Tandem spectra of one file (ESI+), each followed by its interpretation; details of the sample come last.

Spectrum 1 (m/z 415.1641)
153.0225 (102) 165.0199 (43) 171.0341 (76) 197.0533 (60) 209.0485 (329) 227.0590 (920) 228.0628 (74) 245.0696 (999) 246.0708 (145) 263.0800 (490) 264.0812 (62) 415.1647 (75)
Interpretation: Candidate ion formulas, none certain: C17H27N4O6S+ (score 0.10, explains 100%). Eluted at 261 s.

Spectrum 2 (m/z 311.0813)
92.0490 (72) [C6H6N+ (piece *c1ccc(N)cc1)] 108.0444 (354) [C6H6NO+] 124.0515 (26) 127.0510 (40) [C5H7N2O2+] 141.0541 (65) [C7H9O3+] 154.0616 (171) [C6H8N3O2+ (piece *Nc1cc(OC)nc(OC)n1)] 155.0677 (107) 156.0107 (354) [C6H6NO2S+ (piece *S(=O)(=O)c1ccc(N)cc1)] 156.0768 (999) [C6H10N3O2+ (piece *Nc1cc(OC)nc(OC)n1)] 157.0165 (40) 157.0799 (51) 173.0586 (121) 218.0235 (115) [C6H8N3O4S+ (piece *S(=O)(=O)Nc1cc(OC)nc(OC)n1)] 230.0794 (78) 245.1035 (162) [C12H13N4O2+ (loss of H2O2S)] 294.2413 (47) 311.0807 (169) [precursor]
Interpretation: [M+H]+ of C12H14N4O4S, probably Sulfadimethoxine, COc1cc(NS(=O)(=O)c2ccc(N)cc2)nc(OC)n1. Likely class: Benzene and substituted derivatives. Eluted at 286 s.
Ranked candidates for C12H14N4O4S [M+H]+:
Sulfadimethoxine, COc1cc(NS(=O)(=O)c2ccc(N)cc2)nc(OC)n1 78%
sulphamoprine, COc1cc(OC)nc(NS(=O)(=O)c2ccc(N)cc2)n1 9%
Sulfadoxine, COc1ncnc(NS(=O)(=O)c2ccc(N)cc2)c1OC 5%
not listed 8%

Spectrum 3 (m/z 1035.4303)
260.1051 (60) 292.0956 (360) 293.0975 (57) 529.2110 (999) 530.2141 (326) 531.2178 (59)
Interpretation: Ion formula C64H60N4NaO8+; adduct and structure open. Much of the strong signal is not assigned to this ion. Eluted at 463 s.

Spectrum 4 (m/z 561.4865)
95.0856 (105) [C7H11+] 109.1015 (124) [C8H13+] 135.1158 (77) [C10H15+] 159.1158 (80) [C12H15+] 165.1622 (72) [C12H21+] 173.1322 (103) [C13H17+] 177.1268 (95) [C12H17O+] 293.2491 (84) [C19H33O2+] 307.2633 (140) [C20H35O2+] 321.2780 (136) [C21H37O2+] 419.3852 (119) [C28H51O2+] 431.3872 (78) [C29H51O2+] 433.4037 (94) [C29H53O2+] 435.3459 (89) [C27H47O4+] 449.3616 (103) [C28H49O4+] 525.4621 (112) [C36H61O2+ (loss of 2 H2O)] 543.4767 (112) [C36H63O3+ (loss of H2O)] 561.4861 (999) [precursor]
Interpretation: Ion formula C36H65O4+; adduct and structure open. Likely class: Fatty Acyls. A better scan would help confirm this. Eluted at 495 s.

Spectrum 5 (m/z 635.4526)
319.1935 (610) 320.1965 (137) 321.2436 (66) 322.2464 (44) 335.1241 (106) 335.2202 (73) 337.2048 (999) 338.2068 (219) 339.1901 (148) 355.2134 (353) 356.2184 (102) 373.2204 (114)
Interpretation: Best ion formula, uncertain: C33H64NO10+. The selected precursor is its M+1 isotope peak. Eluted at 496 s.

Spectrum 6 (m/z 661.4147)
222.1098 (52) 223.1180 (21) 277.1529 (21) 335.1932 (18) 349.2105 (38) 377.2051 (18) 435.2469 (17) 462.2557 (88) 476.2740 (108) 477.2773 (26) 534.3152 (22) 535.3234 (22) 548.3272 (58) 589.3583 (277) 590.3573 (79) 591.3628 (20) 633.4236 (19) [C32H58N4NaO7+ (loss of CO)] 661.4160 (999) [precursor]
Interpretation: Ion C33H58N4NaO8+, likely [M+Na]+ of C33H58N4O8; structure open. Likely class: Peptidomimetics. Eluted at 548 s.
Ranked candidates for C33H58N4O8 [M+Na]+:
CC(C)CC1NC(=O)C(C(C)C)NC(=O)CC(C)COC(=O)C(CC(C)C)N(C)C(=O)C(C(C)C)NC(=O)C(C(C)C)OC1=O 14%
Sporidesmolide-I, CC(C)CC1N=C(O)C(C(C)C)N=C(O)C(C(C)C)OC(=O)C(CC(C)C)N(C)C(=O)C(C(C)C)N=C(O)C(C(C)C)OC1=O 5%
not listed 81%

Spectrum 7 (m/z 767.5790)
135.1154 (64) [C10H15+] 147.1171 (55) [C11H15+] 149.1320 (50) [C11H17+] 161.1313 (122) [C12H17+] 163.1485 (60) [C12H19+] 175.1485 (52) [C13H19+] 208.1397 (50) 215.1797 (51) [C16H23+] 221.1535 (96) [C14H21O2+] 247.1674 (72) [C16H23O2+] 275.2017 (72) [C18H27O2+] 321.2555 (61) [C24H33+] 339.2687 (94) [C24H35O+] 340.2690 (54) 357.2787 (999) [C24H37O2+] 358.2817 (320) 375.2891 (79) [C24H39O3+] 765.5292 (82)
Interpretation: [M+H]+ of C48H78O7; a weak lead is CC(CCC(=O)OC1CCC2(C)C(CCC3C2CC(O)C2(C)C(C(C)CCC(=O)O)CCC32)C1)C1CCC2C3CCC4CC(O)CCC4(C)C3CC(O)C12C or something close to it. Likely class: Steroids and steroid derivatives. Eluted at 570 s.
Ranked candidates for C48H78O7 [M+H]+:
CC(CCC(=O)OC1CCC2(C)C(C1)CC(O)C1C2CCC2(C)C(C(C)CCC(=O)O)CCC12)C1CCC2C3C(O)CC4CC(O)CCC4(C)C3CCC12C 12%
CC(CCC(=O)OC1CCC2(C)C(CCC3C2CC(O)C2(C)C(C(C)CCC(=O)O)CCC32)C1)C1CCC2C3CCC4CC(O)CCC4(C)C3CC(O)C12C 8%
CC(CCC(=O)O)C1CCC2C3C(O)CC4CC(OC(=O)CCC(C)C5CCC6C7CCC8CC(O)CCC8(C)C7CC(O)C56C)CCC4(C)C3CCC12C 3%
CC(CCC(=O)OC1CCC2(C)C(C1)CC(O)C1C2CCC2(C)C(C(C)CCC(=O)O)CCC12)C1CCC2C3CC(O)C4CC(O)CCC4(C)C3CCC12C 3%
CC(CCC(=O)OC1CC2CC(O)CCC2(C)C2CCC3(C)C(C(C)CCC(=O)O)CCC3C12)C1CCC2C3C(O)CC4CC(O)CCC4(C)C3CCC12C 3%
not listed 71%

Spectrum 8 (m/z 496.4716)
109.0998 (43) [C8H13+] 149.1303 (48) 224.2368 (430) [C15H30N+] 225.2411 (51) 242.2478 (125) [C15H32NO+] 243.2507 (46) 252.2683 (268) [C17H34N+] 253.2722 (40) 270.2792 (183) [C17H36NO+] 278.2493 (65) 460.4499 (999) [C31H58NO+ (loss of 2 H2O)] 461.4529 (285) 462.4602 (56) 478.4619 (484) [C31H60NO2+ (loss of H2O)] 479.4644 (210) 480.4672 (43) 496.4718 (404) [precursor]
Interpretation: Ion C31H62NO3+, likely [M+H]+ of C31H61NO3; structure open. Eluted at 634 s.

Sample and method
Species named by the depositors: Homo sapiens
Mass spectrometer: maXis
This injection: material: child mattress dust
Study: Mattress Dust
Keywords: asthma
Repository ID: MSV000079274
